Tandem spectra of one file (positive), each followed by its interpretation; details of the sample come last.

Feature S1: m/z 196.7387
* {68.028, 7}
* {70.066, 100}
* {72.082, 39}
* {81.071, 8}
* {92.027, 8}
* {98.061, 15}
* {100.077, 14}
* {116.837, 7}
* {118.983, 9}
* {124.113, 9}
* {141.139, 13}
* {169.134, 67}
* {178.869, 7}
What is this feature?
No annotation. tR 15.0 min.

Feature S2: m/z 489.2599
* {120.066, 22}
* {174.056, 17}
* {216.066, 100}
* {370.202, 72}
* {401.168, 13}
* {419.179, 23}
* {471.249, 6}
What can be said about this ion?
Ranked ion formulas (unconfirmed): C26H37N2O7+ 0.18. Low-mass fragments fit 120.066 C4H10NO3+. tR 15.0 min.

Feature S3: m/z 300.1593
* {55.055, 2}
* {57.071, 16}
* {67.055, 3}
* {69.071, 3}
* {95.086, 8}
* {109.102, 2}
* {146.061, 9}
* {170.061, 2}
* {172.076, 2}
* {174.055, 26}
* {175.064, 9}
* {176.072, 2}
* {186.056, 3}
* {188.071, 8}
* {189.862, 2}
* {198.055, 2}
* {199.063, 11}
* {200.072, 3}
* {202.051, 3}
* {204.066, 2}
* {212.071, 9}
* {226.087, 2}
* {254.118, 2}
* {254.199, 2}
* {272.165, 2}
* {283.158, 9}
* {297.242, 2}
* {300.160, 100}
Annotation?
Low-mass fragments fit 109.102 C8H13+, 95.086 C7H11+. tR 15.0 min.

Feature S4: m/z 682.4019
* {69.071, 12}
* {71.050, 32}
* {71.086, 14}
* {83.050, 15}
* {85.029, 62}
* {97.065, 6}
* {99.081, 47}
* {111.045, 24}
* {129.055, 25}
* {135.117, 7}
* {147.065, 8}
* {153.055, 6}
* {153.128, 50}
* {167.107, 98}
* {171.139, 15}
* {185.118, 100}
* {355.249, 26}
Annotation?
Ion formula probably C32H60NO14+. This ion alone may not settle the call. (p = 0.70). tR 15.0 min.
Peaks:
  355.249 C20H35O5+
  185.118 C10H17O3+
  171.139 C10H19O2+
  167.107 C10H15O2+
  153.128 C10H17O+
  153.055 C8H9O3+
  147.065 C6H11O4+
  135.117 C10H15+
  129.055 C6H9O3+
  111.045 C6H7O2+
  99.081 C6H11O+
  97.065 C6H9O+
  85.029 C4H5O2+
  83.050 C5H7O+
  71.086 C5H11+
  71.050 C4H7O+
  69.071 C5H9+

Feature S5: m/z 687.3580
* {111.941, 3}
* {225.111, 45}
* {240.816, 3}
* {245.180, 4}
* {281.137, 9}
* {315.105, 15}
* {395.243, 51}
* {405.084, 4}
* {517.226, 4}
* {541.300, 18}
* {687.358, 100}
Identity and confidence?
Ion formula probably C32H56NaO14+. (p = 0.72). tR 15.1 min.
Peaks:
  687.358 C32H56NaO14+ precursor
  541.300 C26H46NaO10+
  395.243 C20H36NaO6+
  281.137 C13H22NaO5+
  225.111 C10H18NaO4+

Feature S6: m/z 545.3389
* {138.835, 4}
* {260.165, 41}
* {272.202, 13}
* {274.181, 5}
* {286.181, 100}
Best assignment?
Ranked ion formulas (unconfirmed): C34H45N2O4+ 0.52. If right, neutral C34H44N2O4, [M+H]+. Under C34H45N2O4+: main product ions: 286.181 C18H24NO2+, 274.181 C17H24NO2+, 272.202 C18H26NO+, 260.165 C16H22NO2+. tR 15.1 min.

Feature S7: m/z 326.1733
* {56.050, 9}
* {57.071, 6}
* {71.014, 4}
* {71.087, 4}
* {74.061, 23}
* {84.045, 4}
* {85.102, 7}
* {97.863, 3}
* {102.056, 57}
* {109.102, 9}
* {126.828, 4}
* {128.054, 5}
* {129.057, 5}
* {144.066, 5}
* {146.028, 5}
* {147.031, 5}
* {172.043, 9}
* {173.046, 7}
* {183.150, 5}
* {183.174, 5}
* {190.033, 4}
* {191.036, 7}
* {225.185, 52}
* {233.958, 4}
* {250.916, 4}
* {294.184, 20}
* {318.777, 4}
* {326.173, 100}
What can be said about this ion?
Ion C18H25NNaO3+, likely [M+Na]+ of C18H25NO3; structure open. This ion alone may not settle the call. (p = 0.89). tR 15.1 min.
Peaks:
  326.173 C18H25NNaO3+ precursor
  183.174 C12H23O+
  173.046 C8H8NNaO2+•
  144.066 C6H10NO3+
  109.102 C8H13+
  102.056 C4H8NO2+
  85.102 C6H13+
  84.045 C4H6NO+
  74.061 C3H8NO+
  71.087 C5H11+
  71.014 C3H3O2+
  57.071 C4H9+
  56.050 C3H6N+

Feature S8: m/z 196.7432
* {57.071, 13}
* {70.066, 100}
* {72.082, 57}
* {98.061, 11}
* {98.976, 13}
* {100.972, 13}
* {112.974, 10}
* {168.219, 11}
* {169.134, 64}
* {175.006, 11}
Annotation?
Unknown. tR 15.1 min.

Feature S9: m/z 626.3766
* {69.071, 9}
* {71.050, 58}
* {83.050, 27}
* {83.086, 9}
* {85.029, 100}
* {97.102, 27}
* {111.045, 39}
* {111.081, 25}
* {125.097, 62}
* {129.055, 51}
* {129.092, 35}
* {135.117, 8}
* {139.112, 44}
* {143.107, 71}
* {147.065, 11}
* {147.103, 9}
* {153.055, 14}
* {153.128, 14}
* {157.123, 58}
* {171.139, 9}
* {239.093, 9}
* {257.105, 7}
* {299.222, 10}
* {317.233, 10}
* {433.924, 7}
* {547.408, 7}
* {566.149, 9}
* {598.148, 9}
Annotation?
Ion formula probably C29H56NO13+. (p = 0.72). tR 15.1 min.
Peaks:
  317.233 C17H33O5+
  299.222 C17H31O4+
  239.093 C12H15O5+
  171.139 C10H19O2+
  157.123 C9H17O2+
  153.128 C10H17O+
  153.055 C8H9O3+
  147.103 C7H15O3+
  147.065 C6H11O4+
  143.107 C8H15O2+
  139.112 C9H15O+
  135.117 C10H15+
  129.092 C7H13O2+
  129.055 C6H9O3+
  125.097 C8H13O+
  111.081 C7H11O+
  111.045 C6H7O2+
  97.102 C7H13+
  85.029 C4H5O2+
  83.086 C6H11+
  83.050 C5H7O+
  71.050 C4H7O+
  69.071 C5H9+

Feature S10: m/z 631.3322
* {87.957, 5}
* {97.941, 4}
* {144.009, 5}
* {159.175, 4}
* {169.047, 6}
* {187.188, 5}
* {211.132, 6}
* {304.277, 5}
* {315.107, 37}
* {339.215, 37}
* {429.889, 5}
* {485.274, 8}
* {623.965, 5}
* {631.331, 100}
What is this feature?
Ion formula probably C29H52NaO13+. This ion alone may not settle the call. (p = 0.70). tR 15.1 min.
Peaks:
  631.331 C29H52NaO13+ precursor
  485.274 C23H42NaO9+
  339.215 C17H32NaO5+
  315.107 C12H20NaO8+
  304.277 C21H36O+•
  211.132 C10H20NaO3+
  169.047 C6H10NaO4+
  159.175 C10H23O+

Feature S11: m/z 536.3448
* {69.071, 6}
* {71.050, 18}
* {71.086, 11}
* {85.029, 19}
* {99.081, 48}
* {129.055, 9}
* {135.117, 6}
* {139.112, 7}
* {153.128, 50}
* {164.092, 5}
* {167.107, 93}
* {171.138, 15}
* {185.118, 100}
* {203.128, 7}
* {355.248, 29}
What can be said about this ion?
Ion formula probably C26H50NO10+. (p = 0.52). tR 15.1 min.
Peaks:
  355.248 C20H35O5+
  203.128 C10H19O4+
  185.118 C10H17O3+
  171.138 C10H19O2+
  167.107 C10H15O2+
  164.092 C6H14NO4+
  153.128 C10H17O+
  139.112 C9H15O+
  135.117 C10H15+
  129.055 C6H9O3+
  99.081 C6H11O+
  85.029 C4H5O2+
  71.086 C5H11+
  71.050 C4H7O+
  69.071 C5H9+

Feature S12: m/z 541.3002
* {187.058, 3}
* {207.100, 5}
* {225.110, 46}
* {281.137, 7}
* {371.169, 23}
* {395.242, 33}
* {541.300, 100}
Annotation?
Ranked ion formulas (unconfirmed): C26H46NaO10+ 0.67. If right, neutral C26H46O10, [M+Na]+. Under C26H46NaO10+: main product ions: 395.242 C20H36NaO6+, 371.169 C16H28NaO8+, 281.137 C13H22NaO5+, 225.110 C10H18NaO4+, 207.100 C10H16NaO3+, 187.058 C6H12NaO5+. Losses from the precursor: C6H10O4 to 395.242. tR 15.1 min.

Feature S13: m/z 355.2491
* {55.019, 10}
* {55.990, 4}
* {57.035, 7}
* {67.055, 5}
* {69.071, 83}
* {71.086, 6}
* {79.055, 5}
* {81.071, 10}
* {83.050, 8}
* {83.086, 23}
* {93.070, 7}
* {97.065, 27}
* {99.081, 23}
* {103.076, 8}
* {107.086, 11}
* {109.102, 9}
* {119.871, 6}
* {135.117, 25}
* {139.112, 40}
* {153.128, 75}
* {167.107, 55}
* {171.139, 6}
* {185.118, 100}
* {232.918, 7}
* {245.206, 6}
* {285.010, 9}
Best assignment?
Ion C20H35O5+, likely [M+H]+ of C20H34O5; structure open. (p = 0.72). tR 15.1 min.
Peaks:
  185.118 C10H17O3+
  171.139 C10H19O2+
  167.107 C10H15O2+
  153.128 C10H17O+
  139.112 C9H15O+
  135.117 C10H15+
  109.102 C8H13+
  107.086 C8H11+
  103.076 C5H11O2+
  99.081 C6H11O+
  97.065 C6H9O+
  93.070 C7H9+
  83.086 C6H11+
  83.050 C5H7O+
  81.071 C6H9+
  79.055 C6H7+
  71.086 C5H11+
  69.071 C5H9+
  67.055 C5H7+
  57.035 C3H5O+
  55.019 C3H3O+

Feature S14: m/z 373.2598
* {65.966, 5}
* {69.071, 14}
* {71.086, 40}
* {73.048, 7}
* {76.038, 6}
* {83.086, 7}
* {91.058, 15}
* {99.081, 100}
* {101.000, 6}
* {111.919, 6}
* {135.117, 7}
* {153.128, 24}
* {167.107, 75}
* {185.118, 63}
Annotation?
Ion C20H37O6+, likely [M+H]+ of C20H36O6; structure open. (p = 0.79). tR 15.2 min.
Peaks:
  185.118 C10H17O3+
  167.107 C10H15O2+
  153.128 C10H17O+
  135.117 C10H15+
  99.081 C6H11O+
  83.086 C6H11+
  71.086 C5H11+
  69.071 C5H9+

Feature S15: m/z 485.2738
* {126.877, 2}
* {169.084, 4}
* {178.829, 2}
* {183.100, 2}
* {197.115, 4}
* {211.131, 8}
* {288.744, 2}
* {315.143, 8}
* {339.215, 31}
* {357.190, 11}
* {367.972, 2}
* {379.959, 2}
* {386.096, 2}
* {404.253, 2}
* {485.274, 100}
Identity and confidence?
Ranked ion formulas (unconfirmed): C23H42NaO9+ 0.44. Losses from the precursor: C6H10O4 to 339.215. tR 15.2 min.

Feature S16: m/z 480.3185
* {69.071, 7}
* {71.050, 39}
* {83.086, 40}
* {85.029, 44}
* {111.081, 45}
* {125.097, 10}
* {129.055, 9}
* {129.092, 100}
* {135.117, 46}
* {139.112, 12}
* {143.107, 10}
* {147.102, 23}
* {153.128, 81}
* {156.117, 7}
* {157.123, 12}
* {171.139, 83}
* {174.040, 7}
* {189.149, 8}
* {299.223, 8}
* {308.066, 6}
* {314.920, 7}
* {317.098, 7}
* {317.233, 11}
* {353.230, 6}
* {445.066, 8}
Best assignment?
Ion formula probably C23H46NO9+. (p = 0.61). tR 15.2 min.
Peaks:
  317.233 C17H33O5+
  299.223 C17H31O4+
  189.149 C10H21O3+
  174.040 C6H8NO5+
  171.139 C10H19O2+
  157.123 C9H17O2+
  153.128 C10H17O+
  147.102 C7H15O3+
  143.107 C8H15O2+
  139.112 C9H15O+
  135.117 C10H15+
  129.092 C7H13O2+
  129.055 C6H9O3+
  125.097 C8H13O+
  111.081 C7H11O+
  85.029 C4H5O2+
  83.086 C6H11+
  71.050 C4H7O+
  69.071 C5H9+

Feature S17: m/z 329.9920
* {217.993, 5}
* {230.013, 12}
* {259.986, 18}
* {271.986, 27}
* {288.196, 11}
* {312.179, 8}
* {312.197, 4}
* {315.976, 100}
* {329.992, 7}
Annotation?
Reads as inorganic or metal-containing ion. (p = 0.80). tR 15.2 min.

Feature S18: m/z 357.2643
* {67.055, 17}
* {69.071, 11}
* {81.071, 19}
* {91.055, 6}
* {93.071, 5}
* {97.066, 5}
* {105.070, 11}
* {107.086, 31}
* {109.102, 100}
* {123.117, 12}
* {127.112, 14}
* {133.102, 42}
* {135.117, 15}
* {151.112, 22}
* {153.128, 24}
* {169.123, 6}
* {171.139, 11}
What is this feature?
Ion C20H37O5+, likely [M+H]+ of C20H36O5; structure open. (p = 0.72). tR 15.2 min.
Peaks:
  171.139 C10H19O2+
  169.123 C10H17O2+
  153.128 C10H17O+
  151.112 C10H15O+
  135.117 C10H15+
  133.102 C10H13+
  127.112 C8H15O+
  123.117 C9H15+
  109.102 C8H13+
  107.086 C8H11+
  105.070 C8H9+
  97.066 C6H9O+
  93.071 C7H9+
  91.055 C7H7+
  81.071 C6H9+
  69.071 C5H9+
  67.055 C5H7+

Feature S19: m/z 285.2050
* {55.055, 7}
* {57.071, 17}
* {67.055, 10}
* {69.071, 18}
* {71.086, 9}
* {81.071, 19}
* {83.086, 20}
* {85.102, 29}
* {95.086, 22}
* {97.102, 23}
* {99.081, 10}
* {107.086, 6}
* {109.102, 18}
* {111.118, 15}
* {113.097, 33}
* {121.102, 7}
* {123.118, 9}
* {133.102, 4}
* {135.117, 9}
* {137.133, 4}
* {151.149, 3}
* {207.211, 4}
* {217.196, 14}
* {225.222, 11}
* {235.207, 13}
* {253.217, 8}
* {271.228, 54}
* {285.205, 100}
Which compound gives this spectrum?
Low-mass fragments fit 151.149 C11H19+, 137.133 C10H17+, 135.117 C10H15+, 123.118 C9H15+, 121.102 C9H13+, 113.097 C7H13O+, 111.118 C8H15+, 109.102 C8H13+, 107.086 C8H11+, 99.081 C6H11O+, 97.102 C7H13+, 95.086 C7H11+, 85.102 C6H13+, 83.086 C6H11+, 81.071 C6H9+. tR 15.2 min.

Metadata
Organism or sample type: Pseudomonas putida
Instrument: Q Exactive
Preparation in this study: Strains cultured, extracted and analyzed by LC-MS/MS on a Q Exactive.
Strain: NA-1
Study: Tiny Earth JGI strains Batch 1
Keywords: Tiny Earth, JGI, Antibiotic Discovery
